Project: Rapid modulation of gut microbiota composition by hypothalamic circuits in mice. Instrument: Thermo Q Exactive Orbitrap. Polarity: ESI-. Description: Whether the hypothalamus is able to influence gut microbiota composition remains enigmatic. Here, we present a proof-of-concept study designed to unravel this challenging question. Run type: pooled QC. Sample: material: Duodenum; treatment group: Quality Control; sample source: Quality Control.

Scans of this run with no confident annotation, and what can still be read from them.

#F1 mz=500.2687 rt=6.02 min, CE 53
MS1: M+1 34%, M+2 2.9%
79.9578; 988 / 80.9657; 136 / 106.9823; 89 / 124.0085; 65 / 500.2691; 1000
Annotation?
[M-H]- of C25H43NO7S; probably CC(CC(=O)NCCS(=O)(=O)O)C1CCC2C3C(O)CC4CC(O)CCC4(C)C3CC(O)C12C or a near isomer. (p = 0.84).
Peak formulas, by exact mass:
500.2691 = C25H42NO7S- (precursor)
124.0085 = C2H6NO3S-
80.9657 = HO3S-
Possible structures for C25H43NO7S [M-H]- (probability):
16% CC(CC(=O)NCCS(=O)(=O)O)C1CCC2C3C(O)CC4CC(O)CCC4(C)C3CC(O)C12C
4% CC(CC(=O)NCCS(=O)(=O)O)C1CCC2C3C(O)C(O)C4CC(O)CCC4(C)C3CCC12C (in silico)
3% CC12CCC(O)CC1CC(O)C1C2CC(O)C2(C)C(CCCC(=O)NCCS(=O)(=O)O)CCC12
77% other

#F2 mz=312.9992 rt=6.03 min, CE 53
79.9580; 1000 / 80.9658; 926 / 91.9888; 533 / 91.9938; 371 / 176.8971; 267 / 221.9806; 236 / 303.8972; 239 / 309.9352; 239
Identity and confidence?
Likely inorganic or metal-containing ion. (p = 0.80)

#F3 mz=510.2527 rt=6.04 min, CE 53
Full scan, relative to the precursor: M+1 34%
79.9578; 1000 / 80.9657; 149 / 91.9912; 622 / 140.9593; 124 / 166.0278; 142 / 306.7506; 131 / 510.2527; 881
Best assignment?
Ion formula probably C26H40NO7S-. (p = 0.68).
Peak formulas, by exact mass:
510.2527 = C26H40NO7S- (precursor)
166.0278 = C8H6O4-•
80.9657 = HO3S-
